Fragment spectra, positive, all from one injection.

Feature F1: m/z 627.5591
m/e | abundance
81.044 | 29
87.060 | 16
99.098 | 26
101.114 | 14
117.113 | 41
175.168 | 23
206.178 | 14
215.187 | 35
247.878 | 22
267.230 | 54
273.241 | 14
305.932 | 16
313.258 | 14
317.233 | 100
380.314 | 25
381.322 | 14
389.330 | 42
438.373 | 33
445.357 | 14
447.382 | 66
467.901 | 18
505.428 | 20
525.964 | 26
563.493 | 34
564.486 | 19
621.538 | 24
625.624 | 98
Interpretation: By mass alone: 117.113 C4H13N4+, 81.044 C4H5N2+. No confident formula. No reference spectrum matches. RT = 574 s

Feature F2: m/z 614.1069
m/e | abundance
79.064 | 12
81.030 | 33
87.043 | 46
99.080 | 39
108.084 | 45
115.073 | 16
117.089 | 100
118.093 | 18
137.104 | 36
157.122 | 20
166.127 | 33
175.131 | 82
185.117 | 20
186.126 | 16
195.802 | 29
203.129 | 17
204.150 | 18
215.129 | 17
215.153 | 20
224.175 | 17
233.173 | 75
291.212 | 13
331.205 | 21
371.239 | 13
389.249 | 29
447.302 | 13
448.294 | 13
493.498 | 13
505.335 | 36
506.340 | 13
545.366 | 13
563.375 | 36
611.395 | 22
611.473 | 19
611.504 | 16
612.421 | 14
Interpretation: By mass alone: 157.122 C9H17O2+, 99.080 C6H11O+. No confident formula. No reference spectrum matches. RT = 577 s

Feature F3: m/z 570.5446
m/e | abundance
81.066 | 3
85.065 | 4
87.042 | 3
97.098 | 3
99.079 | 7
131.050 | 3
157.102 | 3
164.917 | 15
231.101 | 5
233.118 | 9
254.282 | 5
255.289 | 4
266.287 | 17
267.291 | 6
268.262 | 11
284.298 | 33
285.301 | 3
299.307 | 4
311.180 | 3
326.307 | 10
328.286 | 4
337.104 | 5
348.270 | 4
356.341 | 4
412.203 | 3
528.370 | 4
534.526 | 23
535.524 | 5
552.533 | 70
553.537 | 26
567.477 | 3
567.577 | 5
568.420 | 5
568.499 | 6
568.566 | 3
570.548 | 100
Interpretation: Mass differences fit H2O to 552.533. By mass alone: 85.065 C5H9O+. No confident formula. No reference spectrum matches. RT = 581 s

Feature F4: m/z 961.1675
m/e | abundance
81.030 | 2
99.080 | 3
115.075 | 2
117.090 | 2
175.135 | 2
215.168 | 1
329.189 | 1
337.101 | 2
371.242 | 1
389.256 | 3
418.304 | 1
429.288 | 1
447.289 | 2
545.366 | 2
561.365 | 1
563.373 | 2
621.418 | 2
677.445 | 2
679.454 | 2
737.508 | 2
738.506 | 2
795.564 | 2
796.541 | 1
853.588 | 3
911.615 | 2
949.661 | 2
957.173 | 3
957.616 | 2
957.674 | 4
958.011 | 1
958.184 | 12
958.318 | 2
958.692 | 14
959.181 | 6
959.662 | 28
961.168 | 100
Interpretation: By mass alone: 115.075 C6H11O2+, 99.080 C6H11O+. No confident formula. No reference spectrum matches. RT = 582 s

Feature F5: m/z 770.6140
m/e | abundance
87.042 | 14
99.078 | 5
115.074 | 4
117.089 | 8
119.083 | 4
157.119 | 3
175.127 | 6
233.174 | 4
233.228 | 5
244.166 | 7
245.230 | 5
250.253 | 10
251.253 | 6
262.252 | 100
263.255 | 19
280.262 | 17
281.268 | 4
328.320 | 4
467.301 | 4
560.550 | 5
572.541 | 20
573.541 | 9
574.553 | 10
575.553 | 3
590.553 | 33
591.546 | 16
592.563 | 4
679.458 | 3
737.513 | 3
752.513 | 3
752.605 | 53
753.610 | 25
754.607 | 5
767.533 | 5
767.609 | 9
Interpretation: Likely formula C44H83NO9 ([M+H]+, ion C44H84NO9+). This scan alone may not settle the call. RT = 580 s.
Annotated peaks: 233.174 C12H25O4+; 262.252 C18H32N+; 280.262 C18H34NO+; 328.320 C20H42NO2+; 573.541 C35H73O5+; 574.553 C38H72NO2+; 591.546 C42H71O+; 592.563 C38H74NO3+

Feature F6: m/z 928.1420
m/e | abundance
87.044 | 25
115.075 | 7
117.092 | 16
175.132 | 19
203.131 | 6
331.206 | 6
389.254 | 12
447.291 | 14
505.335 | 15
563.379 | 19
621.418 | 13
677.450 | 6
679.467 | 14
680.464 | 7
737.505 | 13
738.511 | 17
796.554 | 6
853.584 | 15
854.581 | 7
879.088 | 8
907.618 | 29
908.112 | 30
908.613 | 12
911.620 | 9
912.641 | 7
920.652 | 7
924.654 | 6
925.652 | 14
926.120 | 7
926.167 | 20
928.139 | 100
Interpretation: By mass alone: 115.075 C6H11O2+, 87.044 C4H7O2+. No confident formula. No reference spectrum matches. RT = 580 s

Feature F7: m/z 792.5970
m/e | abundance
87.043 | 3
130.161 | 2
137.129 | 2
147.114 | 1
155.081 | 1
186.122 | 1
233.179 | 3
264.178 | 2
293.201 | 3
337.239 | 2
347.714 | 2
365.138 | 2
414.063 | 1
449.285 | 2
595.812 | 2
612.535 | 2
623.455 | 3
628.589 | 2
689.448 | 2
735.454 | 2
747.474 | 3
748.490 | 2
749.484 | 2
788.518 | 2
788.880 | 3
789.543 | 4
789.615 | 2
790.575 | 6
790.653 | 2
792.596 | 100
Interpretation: Ion formula probably C44H83NNaO9+. This ion alone may not settle the call. RT = 580 s

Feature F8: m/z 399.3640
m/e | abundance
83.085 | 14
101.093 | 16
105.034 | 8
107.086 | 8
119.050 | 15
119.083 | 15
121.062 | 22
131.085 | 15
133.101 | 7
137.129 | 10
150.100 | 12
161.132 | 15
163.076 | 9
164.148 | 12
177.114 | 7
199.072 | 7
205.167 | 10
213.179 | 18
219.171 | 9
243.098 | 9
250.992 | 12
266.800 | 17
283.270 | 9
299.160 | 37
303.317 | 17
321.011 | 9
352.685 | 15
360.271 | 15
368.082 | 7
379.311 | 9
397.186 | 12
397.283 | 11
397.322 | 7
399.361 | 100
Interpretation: By mass alone: 161.132 C12H17+, 133.101 C10H13+, 131.085 C10H11+, 107.086 C8H11+, 83.085 C6H11+. No confident formula. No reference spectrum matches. RT = 577 s

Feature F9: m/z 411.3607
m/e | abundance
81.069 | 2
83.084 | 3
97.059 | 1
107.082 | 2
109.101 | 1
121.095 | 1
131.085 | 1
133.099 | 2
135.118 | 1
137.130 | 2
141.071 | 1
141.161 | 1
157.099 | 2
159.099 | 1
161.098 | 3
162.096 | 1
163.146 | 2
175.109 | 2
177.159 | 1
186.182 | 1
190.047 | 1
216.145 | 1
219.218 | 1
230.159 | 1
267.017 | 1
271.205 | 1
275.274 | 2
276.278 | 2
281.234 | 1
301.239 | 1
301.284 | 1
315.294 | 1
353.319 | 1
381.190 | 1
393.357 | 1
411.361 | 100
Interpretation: Ion formula C29H47O+; adduct and structure open. This scan alone may not settle the call. RT = 579 s

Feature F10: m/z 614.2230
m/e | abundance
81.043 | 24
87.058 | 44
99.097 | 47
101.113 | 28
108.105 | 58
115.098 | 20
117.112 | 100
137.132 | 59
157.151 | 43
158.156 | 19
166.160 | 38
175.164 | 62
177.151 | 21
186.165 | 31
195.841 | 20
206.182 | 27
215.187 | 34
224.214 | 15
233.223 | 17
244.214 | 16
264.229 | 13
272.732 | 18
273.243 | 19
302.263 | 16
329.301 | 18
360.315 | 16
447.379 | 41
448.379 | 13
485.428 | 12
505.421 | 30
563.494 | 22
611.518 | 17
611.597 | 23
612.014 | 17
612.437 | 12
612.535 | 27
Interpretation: By mass alone: 137.132 C10H17+, 117.112 C4H13N4+, 115.098 C4H11N4+. No confident formula. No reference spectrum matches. RT = 575 s

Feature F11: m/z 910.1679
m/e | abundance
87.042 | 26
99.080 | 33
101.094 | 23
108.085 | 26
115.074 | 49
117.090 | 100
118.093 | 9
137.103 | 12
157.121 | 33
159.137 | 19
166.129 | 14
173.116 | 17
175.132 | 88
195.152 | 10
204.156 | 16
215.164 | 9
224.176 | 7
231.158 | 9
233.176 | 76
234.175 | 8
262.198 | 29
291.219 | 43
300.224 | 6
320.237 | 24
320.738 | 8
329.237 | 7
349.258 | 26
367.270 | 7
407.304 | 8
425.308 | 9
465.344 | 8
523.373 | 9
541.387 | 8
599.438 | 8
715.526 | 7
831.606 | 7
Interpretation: By mass alone: 159.137 C9H19O2+, 117.090 C6H13O2+, 99.080 C6H11O+. No confident formula. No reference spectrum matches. RT = 576 s

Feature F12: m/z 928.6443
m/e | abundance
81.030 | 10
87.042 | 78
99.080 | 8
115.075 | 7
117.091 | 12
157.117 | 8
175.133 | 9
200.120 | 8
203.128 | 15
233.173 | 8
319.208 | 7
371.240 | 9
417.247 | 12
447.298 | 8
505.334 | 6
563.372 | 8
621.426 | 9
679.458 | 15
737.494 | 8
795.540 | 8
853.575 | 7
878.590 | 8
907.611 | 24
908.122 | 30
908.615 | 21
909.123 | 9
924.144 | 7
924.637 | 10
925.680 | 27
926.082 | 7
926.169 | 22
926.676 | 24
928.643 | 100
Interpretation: By mass alone: 115.075 C6H11O2+, 99.080 C6H11O+. No confident formula. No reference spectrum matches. RT = 583 s

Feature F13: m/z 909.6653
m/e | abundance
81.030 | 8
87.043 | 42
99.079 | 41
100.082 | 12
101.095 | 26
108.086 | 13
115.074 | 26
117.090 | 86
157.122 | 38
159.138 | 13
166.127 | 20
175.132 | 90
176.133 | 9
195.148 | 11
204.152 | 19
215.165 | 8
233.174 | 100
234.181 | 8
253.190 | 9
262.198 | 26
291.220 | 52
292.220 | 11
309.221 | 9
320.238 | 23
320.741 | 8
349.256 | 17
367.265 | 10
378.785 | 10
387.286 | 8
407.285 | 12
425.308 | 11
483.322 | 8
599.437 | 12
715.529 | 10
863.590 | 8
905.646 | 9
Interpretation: By mass alone: 157.122 C9H17O2+, 87.043 C4H7O2+. No confident formula. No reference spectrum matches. RT = 577 s

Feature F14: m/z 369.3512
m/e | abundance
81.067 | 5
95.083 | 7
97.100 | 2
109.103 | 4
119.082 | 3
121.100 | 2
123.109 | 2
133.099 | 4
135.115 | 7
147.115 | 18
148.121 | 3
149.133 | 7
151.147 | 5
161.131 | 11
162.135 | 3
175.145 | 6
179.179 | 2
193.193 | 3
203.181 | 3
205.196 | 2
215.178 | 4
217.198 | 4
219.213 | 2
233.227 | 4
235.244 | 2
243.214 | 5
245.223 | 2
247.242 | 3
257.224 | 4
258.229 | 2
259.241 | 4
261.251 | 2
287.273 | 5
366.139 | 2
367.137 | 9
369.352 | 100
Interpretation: Ion formula C27H45+; adduct and structure open. RT = 577 s

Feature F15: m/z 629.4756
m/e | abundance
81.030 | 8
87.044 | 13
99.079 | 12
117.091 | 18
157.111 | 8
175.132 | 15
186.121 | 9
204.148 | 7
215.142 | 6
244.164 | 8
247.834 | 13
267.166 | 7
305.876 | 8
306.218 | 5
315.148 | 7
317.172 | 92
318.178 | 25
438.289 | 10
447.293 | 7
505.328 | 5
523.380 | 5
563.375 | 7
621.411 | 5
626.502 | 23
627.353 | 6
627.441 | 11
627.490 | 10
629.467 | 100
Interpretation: By mass alone: 117.091 C6H13O2+, 87.044 C4H7O2+. No confident formula. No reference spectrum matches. RT = 582 s

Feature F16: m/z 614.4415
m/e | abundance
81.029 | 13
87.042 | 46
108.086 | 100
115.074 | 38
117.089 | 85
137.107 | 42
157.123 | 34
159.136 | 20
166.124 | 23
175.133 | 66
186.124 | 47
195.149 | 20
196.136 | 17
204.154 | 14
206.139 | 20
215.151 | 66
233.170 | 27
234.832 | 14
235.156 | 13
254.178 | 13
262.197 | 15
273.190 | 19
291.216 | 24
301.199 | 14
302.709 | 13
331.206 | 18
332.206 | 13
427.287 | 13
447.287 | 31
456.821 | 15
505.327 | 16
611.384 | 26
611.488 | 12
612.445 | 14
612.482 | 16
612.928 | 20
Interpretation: By mass alone: 137.107 C8H13N2+, 115.074 C6H11O2+. No confident formula. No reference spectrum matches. RT = 576 s

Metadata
Organism or sample type: Homo sapiens
MS platform: maXis
Sample metadata: material: feces
Data set: Danone fermentation study
Tags: fecal, fermentation, fermented foods
